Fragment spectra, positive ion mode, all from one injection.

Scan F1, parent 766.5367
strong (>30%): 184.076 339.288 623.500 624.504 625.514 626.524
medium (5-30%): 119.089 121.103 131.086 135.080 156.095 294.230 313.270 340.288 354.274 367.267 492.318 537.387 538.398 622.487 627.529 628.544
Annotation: The ion is C43H77NO8P+. Class: Glycerophospholipids. tR 590 s.
Assigned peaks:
- 626.524 = C37H73NO4P+
- 339.288 = C21H39O3+
- 184.076 = C12H10NO+
- 135.080 = C9H11O+
- 131.086 = C10H11+

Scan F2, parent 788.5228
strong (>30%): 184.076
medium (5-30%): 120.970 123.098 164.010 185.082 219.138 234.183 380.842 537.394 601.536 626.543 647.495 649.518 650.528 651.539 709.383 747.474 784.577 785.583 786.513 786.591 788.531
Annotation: Best ion formula, uncertain: C45H75NO8P+. Class: Glycerophospholipids. tR 598 s.
Assigned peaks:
- 788.531 = precursor
- 651.539 = C43H71O4+
- 649.518 = C43H69O4+
- 601.536 = C43H69O+
- 219.138 = C14H19O2+
- 184.076 = C12H10NO+
- 164.010 = C4H7NO4P+

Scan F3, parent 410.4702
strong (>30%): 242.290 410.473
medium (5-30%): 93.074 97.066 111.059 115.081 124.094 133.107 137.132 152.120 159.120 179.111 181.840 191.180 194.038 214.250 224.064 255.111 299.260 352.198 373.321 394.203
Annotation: Best ion formula, uncertain: C28H60N+. A better scan would help confirm this. Some main peaks are unassigned, so the spectrum may be mixed. tR 615 s.

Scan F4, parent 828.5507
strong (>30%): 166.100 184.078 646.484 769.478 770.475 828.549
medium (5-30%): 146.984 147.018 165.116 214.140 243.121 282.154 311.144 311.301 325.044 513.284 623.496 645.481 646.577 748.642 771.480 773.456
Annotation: Tentatively the lipid PC 38:6 (C46H80NO8P, [M+Na]+). tR 638 s.
Assigned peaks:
- 828.549 = precursor
- 770.475 = C42H70NNaO8P+
- 769.478 = C43H71NaO8P+
- 325.044 = C12H15NaO7P+
- 311.144 = C23H19O+
- 243.121 = C10H20NaO5+
- 214.140 = C9H21NNaO3+
- 147.018 = C3H9NaO3P+
- 146.984 = C4H4O4P+

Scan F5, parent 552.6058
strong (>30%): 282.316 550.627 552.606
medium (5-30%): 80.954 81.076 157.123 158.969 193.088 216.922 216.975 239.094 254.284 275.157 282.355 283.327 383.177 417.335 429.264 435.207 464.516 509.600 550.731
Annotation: Neutral losses: HNCO to 509.600. By mass alone: 157.123 C9H17O2+. No confident formula. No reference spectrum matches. tR 683 s.

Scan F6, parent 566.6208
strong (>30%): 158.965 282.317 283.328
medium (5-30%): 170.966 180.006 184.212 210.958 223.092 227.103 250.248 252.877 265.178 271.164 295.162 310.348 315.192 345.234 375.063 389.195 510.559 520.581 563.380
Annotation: Neutral losses: C2H6O to 520.581, C4H8 to 510.559. No confident formula. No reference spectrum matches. tR 768 s.

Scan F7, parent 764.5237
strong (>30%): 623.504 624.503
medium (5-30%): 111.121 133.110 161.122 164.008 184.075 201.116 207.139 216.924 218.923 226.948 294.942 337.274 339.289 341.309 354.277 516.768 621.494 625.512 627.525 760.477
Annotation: Best ion formula, uncertain: C43H75NO8P+. Class: Glycerophospholipids. tR 789 s.
Assigned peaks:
- 623.504 = C41H67O4+
- 354.277 = C17H41NO4P+
- 339.289 = C21H39O3+
- 337.274 = C21H37O3+
- 184.075 = C12H10NO+

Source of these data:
Species: Mus musculus
Mass spectrometer: maXis
This injection: genotype: germ free; extract: ethanol-water (9:1); method: extraction ethanol-water (9:1); C18 positive ESI; sex: female; health: healthy
Data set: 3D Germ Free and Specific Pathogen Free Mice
Tags: mouse
